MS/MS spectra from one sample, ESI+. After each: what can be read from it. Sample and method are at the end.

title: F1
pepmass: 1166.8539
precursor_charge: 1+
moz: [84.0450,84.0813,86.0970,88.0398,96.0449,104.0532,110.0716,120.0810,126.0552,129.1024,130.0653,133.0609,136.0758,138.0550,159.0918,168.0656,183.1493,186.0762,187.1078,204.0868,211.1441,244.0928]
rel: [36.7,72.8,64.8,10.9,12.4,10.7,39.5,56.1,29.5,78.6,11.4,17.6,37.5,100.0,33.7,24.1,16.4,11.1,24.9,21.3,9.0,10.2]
Small ions: 159.0918 C10H11N2+, 130.0653 C9H8N+, 129.1024 C6H13N2O+, 126.0552 C6H8NO2+, 120.0810 C8H10N+, 110.0716 C5H8N3+, 96.0449 C5H6NO+, 88.0398 C3H6NO2+, 86.0970 C5H12N+, 84.0813 C5H10N+, 84.0450 C4H6NO+. Often a marker: 159.0918 (tryptophan immonium), 120.0810 (phenylalanine immonium), 110.0716 (histidine immonium); isomers are possible. Formula: undetermined. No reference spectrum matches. RT = 26.8 min

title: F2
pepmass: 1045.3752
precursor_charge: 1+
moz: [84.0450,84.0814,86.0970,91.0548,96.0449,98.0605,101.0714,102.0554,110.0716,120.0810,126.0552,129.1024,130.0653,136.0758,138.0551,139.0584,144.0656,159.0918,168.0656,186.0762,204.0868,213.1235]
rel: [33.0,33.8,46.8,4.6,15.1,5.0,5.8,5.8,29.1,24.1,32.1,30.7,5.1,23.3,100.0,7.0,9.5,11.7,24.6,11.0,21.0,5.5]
Small ions: 159.0918 C10H11N2+, 144.0656 C6H10NO3+, 130.0653 C9H8N+, 129.1024 C6H13N2O+, 126.0552 C6H8NO2+, 120.0810 C8H10N+, 110.0716 C5H8N3+, 102.0554 C4H8NO2+, 101.0714 C4H9N2O+, 98.0605 C5H8NO+, 96.0449 C5H6NO+, 86.0970 C5H12N+, 84.0814 C5H10N+, 84.0450 C4H6NO+. Often a marker: 120.0810 (phenylalanine immonium), 110.0716 (histidine immonium), 86.0970 (leucine or isoleucine immonium); isomers are possible. Formula: undetermined. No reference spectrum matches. RT = 26.8 min

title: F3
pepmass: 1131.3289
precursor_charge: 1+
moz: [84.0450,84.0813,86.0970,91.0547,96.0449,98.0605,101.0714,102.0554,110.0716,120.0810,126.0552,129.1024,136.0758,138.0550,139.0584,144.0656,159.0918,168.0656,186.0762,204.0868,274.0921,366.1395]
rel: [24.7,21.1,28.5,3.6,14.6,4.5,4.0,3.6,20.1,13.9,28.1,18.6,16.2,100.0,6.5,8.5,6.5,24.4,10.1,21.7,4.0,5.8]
Small ions: 159.0918 C10H11N2+, 144.0656 C6H10NO3+, 129.1024 C6H13N2O+, 126.0552 C6H8NO2+, 120.0810 C8H10N+, 110.0716 C5H8N3+, 96.0449 C5H6NO+, 86.0970 C5H12N+, 84.0813 C5H10N+, 84.0450 C4H6NO+. Often a marker: 110.0716 (histidine immonium), 86.0970 (leucine or isoleucine immonium), 84.0813 (lysine or pipecolate immonium); isomers are possible. Formula: undetermined. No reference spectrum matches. RT = 26.9 min

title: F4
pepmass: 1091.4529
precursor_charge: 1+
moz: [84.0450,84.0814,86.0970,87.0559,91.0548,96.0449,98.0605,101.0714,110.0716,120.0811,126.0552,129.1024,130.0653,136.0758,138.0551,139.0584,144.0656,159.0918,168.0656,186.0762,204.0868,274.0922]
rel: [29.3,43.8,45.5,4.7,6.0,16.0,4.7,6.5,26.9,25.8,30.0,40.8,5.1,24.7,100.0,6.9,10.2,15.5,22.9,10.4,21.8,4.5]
Small ions: 159.0918 C10H11N2+, 144.0656 C6H10NO3+, 130.0653 C9H8N+, 129.1024 C6H13N2O+, 126.0552 C6H8NO2+, 120.0811 C8H10N+, 110.0716 C5H8N3+, 101.0714 C4H9N2O+, 96.0449 C5H6NO+, 91.0548 C7H7+, 86.0970 C5H12N+, 84.0814 C5H10N+, 84.0450 C4H6NO+. Often a marker: 159.0918 (tryptophan immonium), 120.0811 (phenylalanine immonium), 110.0716 (histidine immonium); isomers are possible. Formula: undetermined. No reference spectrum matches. RT = 27.6 min

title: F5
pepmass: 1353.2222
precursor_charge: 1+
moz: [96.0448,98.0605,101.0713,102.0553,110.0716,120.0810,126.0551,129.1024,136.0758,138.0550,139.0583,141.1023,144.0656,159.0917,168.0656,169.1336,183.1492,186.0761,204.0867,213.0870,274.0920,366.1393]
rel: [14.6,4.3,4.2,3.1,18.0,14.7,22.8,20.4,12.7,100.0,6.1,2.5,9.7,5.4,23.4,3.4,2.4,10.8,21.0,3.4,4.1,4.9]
Small ions: 159.0917 C10H11N2+, 144.0656 C6H10NO3+, 126.0551 C6H8NO2+, 120.0810 C8H10N+, 110.0716 C5H8N3+, 96.0448 C5H6NO+. Often a marker: 110.0716 (histidine immonium); isomers are possible. Formula: undetermined. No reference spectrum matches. RT = 27.8 min

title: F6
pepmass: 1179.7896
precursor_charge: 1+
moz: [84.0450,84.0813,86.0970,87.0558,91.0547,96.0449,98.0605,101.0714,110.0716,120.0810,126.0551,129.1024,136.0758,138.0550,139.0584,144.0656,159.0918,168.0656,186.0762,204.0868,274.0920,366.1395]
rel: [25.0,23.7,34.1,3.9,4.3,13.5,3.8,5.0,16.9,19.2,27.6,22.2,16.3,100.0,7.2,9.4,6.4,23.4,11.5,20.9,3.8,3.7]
Small ions: 159.0918 C10H11N2+, 144.0656 C6H10NO3+, 129.1024 C6H13N2O+, 126.0551 C6H8NO2+, 120.0810 C8H10N+, 110.0716 C5H8N3+, 96.0449 C5H6NO+, 86.0970 C5H12N+, 84.0813 C5H10N+, 84.0450 C4H6NO+. Often a marker: 120.0810 (phenylalanine immonium), 110.0716 (histidine immonium), 86.0970 (leucine or isoleucine immonium); isomers are possible. Formula: undetermined. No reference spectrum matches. RT = 28.0 min

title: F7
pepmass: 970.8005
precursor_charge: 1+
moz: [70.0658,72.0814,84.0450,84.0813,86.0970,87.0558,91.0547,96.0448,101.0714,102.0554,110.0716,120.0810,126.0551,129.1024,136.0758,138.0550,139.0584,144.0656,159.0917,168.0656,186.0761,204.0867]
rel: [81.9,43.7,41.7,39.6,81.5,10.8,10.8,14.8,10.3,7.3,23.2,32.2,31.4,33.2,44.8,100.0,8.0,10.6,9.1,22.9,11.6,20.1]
Small ions: 159.0917 C10H11N2+, 144.0656 C6H10NO3+, 126.0551 C6H8NO2+, 120.0810 C8H10N+, 110.0716 C5H8N3+, 102.0554 C4H8NO2+, 101.0714 C4H9N2O+, 96.0448 C5H6NO+, 91.0547 C7H7+, 87.0558 C3H7N2O+, 86.0970 C5H12N+, 84.0813 C5H10N+, 84.0450 C4H6NO+, 72.0814 C4H10N+, 70.0658 C4H8N+. Often a marker: 120.0810 (phenylalanine immonium), 110.0716 (histidine immonium), 86.0970 (leucine or isoleucine immonium); isomers are possible. Formula: undetermined. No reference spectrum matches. RT = 28.1 min

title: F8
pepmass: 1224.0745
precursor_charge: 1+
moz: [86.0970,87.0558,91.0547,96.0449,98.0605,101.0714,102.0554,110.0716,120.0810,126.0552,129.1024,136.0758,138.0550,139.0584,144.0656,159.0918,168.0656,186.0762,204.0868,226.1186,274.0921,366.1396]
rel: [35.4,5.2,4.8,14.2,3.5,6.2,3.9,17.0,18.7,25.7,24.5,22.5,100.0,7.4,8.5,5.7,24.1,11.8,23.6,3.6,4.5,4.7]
Small ions: 159.0918 C10H11N2+, 144.0656 C6H10NO3+, 129.1024 C6H13N2O+, 126.0552 C6H8NO2+, 120.0810 C8H10N+, 110.0716 C5H8N3+, 101.0714 C4H9N2O+, 96.0449 C5H6NO+, 87.0558 C3H7N2O+, 86.0970 C5H12N+. Often a marker: 120.0810 (phenylalanine immonium), 110.0716 (histidine immonium), 86.0970 (leucine or isoleucine immonium); isomers are possible. Formula: undetermined. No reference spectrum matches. RT = 28.2 min

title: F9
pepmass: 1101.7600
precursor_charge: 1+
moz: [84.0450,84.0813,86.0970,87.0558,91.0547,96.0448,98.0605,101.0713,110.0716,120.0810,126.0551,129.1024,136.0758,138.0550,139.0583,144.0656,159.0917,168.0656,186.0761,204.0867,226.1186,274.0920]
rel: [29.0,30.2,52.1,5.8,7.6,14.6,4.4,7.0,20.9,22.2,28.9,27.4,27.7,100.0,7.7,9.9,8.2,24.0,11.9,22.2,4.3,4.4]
Small ions: 159.0917 C10H11N2+, 144.0656 C6H10NO3+, 126.0551 C6H8NO2+, 120.0810 C8H10N+, 110.0716 C5H8N3+, 101.0713 C4H9N2O+, 96.0448 C5H6NO+, 91.0547 C7H7+, 87.0558 C3H7N2O+, 86.0970 C5H12N+, 84.0813 C5H10N+, 84.0450 C4H6NO+. Often a marker: 120.0810 (phenylalanine immonium), 110.0716 (histidine immonium), 86.0970 (leucine or isoleucine immonium); isomers are possible. Formula: undetermined. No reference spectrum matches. RT = 28.3 min

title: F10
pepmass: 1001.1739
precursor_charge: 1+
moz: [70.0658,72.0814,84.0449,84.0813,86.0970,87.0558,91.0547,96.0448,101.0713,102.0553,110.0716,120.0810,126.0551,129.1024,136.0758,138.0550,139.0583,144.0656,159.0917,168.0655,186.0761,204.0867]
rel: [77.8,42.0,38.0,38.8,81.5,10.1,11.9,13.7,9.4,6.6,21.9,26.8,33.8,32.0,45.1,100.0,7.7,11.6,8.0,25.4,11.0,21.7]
Small ions: 159.0917 C10H11N2+, 144.0656 C6H10NO3+, 126.0551 C6H8NO2+, 120.0810 C8H10N+, 110.0716 C5H8N3+, 102.0553 C4H8NO2+, 101.0713 C4H9N2O+, 96.0448 C5H6NO+, 91.0547 C7H7+, 87.0558 C3H7N2O+, 86.0970 C5H12N+, 84.0813 C5H10N+, 84.0449 C4H6NO+, 72.0814 C4H10N+, 70.0658 C4H8N+. Often a marker: 120.0810 (phenylalanine immonium), 110.0716 (histidine immonium), 86.0970 (leucine or isoleucine immonium); isomers are possible. Formula: undetermined. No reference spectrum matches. RT = 28.3 min

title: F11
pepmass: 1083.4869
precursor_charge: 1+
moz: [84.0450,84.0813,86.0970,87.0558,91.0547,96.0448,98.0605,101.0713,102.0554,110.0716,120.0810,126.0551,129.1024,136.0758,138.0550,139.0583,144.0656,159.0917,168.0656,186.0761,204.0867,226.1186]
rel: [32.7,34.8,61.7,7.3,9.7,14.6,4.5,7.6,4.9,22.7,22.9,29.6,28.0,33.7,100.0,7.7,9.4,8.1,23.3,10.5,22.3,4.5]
Small ions: 159.0917 C10H11N2+, 144.0656 C6H10NO3+, 126.0551 C6H8NO2+, 120.0810 C8H10N+, 110.0716 C5H8N3+, 101.0713 C4H9N2O+, 96.0448 C5H6NO+, 91.0547 C7H7+, 87.0558 C3H7N2O+, 86.0970 C5H12N+, 84.0813 C5H10N+, 84.0450 C4H6NO+. Often a marker: 120.0810 (phenylalanine immonium), 110.0716 (histidine immonium), 86.0970 (leucine or isoleucine immonium); isomers are possible. Formula: undetermined. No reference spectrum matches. RT = 28.3 min

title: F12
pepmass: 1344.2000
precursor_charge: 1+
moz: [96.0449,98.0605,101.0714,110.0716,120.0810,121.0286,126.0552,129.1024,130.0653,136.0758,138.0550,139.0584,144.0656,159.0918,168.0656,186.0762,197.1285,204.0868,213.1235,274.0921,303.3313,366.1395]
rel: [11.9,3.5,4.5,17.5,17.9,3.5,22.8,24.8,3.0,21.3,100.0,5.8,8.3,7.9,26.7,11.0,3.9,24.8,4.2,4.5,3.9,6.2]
Small ions: 159.0918 C10H11N2+, 144.0656 C6H10NO3+, 129.1024 C6H13N2O+, 126.0552 C6H8NO2+, 120.0810 C8H10N+, 110.0716 C5H8N3+, 96.0449 C5H6NO+. Often a marker: 120.0810 (phenylalanine immonium), 110.0716 (histidine immonium); isomers are possible. Formula: undetermined. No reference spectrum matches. RT = 28.7 min

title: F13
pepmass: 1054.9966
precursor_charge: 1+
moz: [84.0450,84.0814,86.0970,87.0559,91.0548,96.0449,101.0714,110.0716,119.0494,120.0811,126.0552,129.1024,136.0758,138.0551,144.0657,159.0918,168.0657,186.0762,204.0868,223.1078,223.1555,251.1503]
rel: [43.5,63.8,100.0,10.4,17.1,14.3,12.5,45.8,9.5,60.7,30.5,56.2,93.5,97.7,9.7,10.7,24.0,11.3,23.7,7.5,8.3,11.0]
Small ions: 159.0918 C10H11N2+, 144.0657 C6H10NO3+, 129.1024 C6H13N2O+, 126.0552 C6H8NO2+, 120.0811 C8H10N+, 110.0716 C5H8N3+, 101.0714 C4H9N2O+, 96.0449 C5H6NO+, 91.0548 C7H7+, 87.0559 C3H7N2O+, 86.0970 C5H12N+, 84.0814 C5H10N+, 84.0450 C4H6NO+. Often a marker: 120.0811 (phenylalanine immonium), 110.0716 (histidine immonium), 91.0548 (benzyl or tropylium); isomers are possible. Formula: undetermined. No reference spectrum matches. RT = 28.9 min

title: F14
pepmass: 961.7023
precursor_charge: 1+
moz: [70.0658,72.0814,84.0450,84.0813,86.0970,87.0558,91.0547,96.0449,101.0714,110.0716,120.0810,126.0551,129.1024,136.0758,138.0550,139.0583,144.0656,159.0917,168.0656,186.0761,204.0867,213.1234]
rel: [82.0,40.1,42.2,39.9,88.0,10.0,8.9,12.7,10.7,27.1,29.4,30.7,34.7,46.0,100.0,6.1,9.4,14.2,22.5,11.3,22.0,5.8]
Small ions: 159.0917 C10H11N2+, 144.0656 C6H10NO3+, 129.1024 C6H13N2O+, 126.0551 C6H8NO2+, 120.0810 C8H10N+, 110.0716 C5H8N3+, 101.0714 C4H9N2O+, 96.0449 C5H6NO+, 91.0547 C7H7+, 87.0558 C3H7N2O+, 86.0970 C5H12N+, 84.0813 C5H10N+, 84.0450 C4H6NO+, 72.0814 C4H10N+, 70.0658 C4H8N+. Often a marker: 120.0810 (phenylalanine immonium), 110.0716 (histidine immonium), 86.0970 (leucine or isoleucine immonium); isomers are possible. Formula: undetermined. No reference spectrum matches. RT = 29.3 min

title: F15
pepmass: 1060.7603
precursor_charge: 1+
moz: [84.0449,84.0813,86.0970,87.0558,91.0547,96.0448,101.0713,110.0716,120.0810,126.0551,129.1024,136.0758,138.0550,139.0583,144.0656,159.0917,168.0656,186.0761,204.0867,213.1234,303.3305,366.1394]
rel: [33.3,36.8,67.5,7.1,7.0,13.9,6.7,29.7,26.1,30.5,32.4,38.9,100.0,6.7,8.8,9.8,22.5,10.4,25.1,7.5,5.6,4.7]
Small ions: 159.0917 C10H11N2+, 144.0656 C6H10NO3+, 126.0551 C6H8NO2+, 120.0810 C8H10N+, 110.0716 C5H8N3+, 101.0713 C4H9N2O+, 96.0448 C5H6NO+, 91.0547 C7H7+, 87.0558 C3H7N2O+, 86.0970 C5H12N+, 84.0813 C5H10N+, 84.0449 C4H6NO+. Often a marker: 120.0810 (phenylalanine immonium), 110.0716 (histidine immonium), 86.0970 (leucine or isoleucine immonium); isomers are possible. Formula: undetermined. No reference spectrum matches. RT = 29.8 min

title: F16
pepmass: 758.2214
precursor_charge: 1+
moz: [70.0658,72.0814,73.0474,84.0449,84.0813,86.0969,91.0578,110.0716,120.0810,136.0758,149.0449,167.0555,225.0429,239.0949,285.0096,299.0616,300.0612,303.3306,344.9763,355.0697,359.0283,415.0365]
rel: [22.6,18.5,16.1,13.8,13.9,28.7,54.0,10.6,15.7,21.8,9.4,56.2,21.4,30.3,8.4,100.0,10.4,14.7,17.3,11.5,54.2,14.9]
Reads as siloxane background ion. Confidence 0.95. RT = 30.4 min

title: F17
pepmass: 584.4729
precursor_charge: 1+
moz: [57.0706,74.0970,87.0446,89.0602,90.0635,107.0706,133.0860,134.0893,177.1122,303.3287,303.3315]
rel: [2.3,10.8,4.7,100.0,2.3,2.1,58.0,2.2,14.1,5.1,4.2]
Tentatively CCCCCCCCCCCCCCOCCOCCOCCOCCOCCOCCOCCOCCO or a related isomer (C30H62O9, [M+NH4]+). Class: Organooxygen compounds. Confidence 0.59. RT = 30.5 min.
Possible structures for C30H62O9 [M+NH4]+ (probability): CCCCCCCCCCCCCCOCCOCCOCCOCCOCCOCCOCCOCCO, p=0.59; not listed, p=0.41
Annotated peaks: 87.0446 = C4H7O2+; 89.0602 = C4H9O2+; 133.0860 = C6H13O3+; 177.1122 = C8H17O4+

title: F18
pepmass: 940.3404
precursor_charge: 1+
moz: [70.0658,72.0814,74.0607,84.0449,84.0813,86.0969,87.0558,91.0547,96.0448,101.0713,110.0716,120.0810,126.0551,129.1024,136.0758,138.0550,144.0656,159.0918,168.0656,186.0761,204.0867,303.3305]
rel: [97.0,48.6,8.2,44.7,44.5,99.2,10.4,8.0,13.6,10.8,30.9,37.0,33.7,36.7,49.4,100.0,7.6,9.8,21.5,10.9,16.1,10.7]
Small ions: 159.0918 C10H11N2+, 144.0656 C6H10NO3+, 126.0551 C6H8NO2+, 120.0810 C8H10N+, 110.0716 C5H8N3+, 101.0713 C4H9N2O+, 96.0448 C5H6NO+, 91.0547 C7H7+, 87.0558 C3H7N2O+, 86.0969 C5H12N+, 84.0813 C5H10N+, 84.0449 C4H6NO+, 74.0607 C3H8NO+, 72.0814 C4H10N+, 70.0658 C4H8N+. Often a marker: 120.0810 (phenylalanine immonium), 110.0716 (histidine immonium), 86.0969 (leucine or isoleucine immonium); isomers are possible. Formula: undetermined. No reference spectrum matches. RT = 30.5 min

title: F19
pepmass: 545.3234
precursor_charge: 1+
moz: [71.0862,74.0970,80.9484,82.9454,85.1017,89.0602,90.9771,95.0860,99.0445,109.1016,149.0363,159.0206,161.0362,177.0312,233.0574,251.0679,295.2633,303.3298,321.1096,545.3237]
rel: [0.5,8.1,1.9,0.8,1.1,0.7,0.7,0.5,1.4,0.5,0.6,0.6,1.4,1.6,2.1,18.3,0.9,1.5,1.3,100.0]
Small ions: 99.0445 C5H7O2+, 85.1017 C6H13+, 74.0970 C4H12N+. Formula: undetermined. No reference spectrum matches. RT = 30.7 min

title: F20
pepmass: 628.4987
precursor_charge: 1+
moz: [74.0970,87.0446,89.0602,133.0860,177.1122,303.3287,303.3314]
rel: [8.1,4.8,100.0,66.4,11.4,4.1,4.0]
Tentatively CCCCCCCCCCCCCCOCCOCCOCCOCCOCCOCCOCCOCCOCCO or a related isomer (C32H66O10, [M+NH4]+). Confidence 0.64. RT = 30.7 min.
Possible structures for C32H66O10 [M+NH4]+ (probability): CCCCCCCCCCCCCCOCCOCCOCCOCCOCCOCCOCCOCCOCCO, p=0.64; not listed, p=0.36
Annotated peaks: 87.0446 = C4H7O2+; 89.0602 = C4H9O2+; 133.0860 = C6H13O3+; 177.1122 = C8H17O4+

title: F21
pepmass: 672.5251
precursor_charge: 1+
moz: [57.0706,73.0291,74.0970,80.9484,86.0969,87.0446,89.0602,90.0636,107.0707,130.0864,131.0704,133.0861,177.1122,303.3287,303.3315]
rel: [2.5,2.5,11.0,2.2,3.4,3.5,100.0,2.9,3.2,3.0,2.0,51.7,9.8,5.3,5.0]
[M+NH4]+ of C34H70O11; probably CCCCCCCCCCCCCCOCCOCCOCCOCCOCCOCCOCCOCCOCCOCCO or a near isomer. Class: Organooxygen compounds. Confidence 0.73. RT = 30.7 min.
Possible structures for C34H70O11 [M+NH4]+ (probability): CCCCCCCCCCCCCCOCCOCCOCCOCCOCCOCCOCCOCCOCCOCCO, p=0.73; not listed, p=0.27
Annotated peaks: 89.0602 = C4H9O2+; 133.0861 = C6H13O3+; 177.1122 = C8H17O4+

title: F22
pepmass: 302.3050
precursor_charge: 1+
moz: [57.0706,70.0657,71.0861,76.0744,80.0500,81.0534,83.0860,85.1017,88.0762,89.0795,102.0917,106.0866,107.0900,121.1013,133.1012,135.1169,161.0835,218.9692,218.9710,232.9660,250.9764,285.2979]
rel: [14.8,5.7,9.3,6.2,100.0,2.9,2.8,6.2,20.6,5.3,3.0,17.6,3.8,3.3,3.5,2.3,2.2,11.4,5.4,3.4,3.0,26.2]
The ion is C18H40NO2+. RT = 30.9 min

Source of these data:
Organism or sample type: Vipera
Acquired on: Q Exactive HF
Preparation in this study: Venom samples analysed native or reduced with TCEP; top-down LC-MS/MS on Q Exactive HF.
Material: venom
Treatment: reduced with TCEP
Project: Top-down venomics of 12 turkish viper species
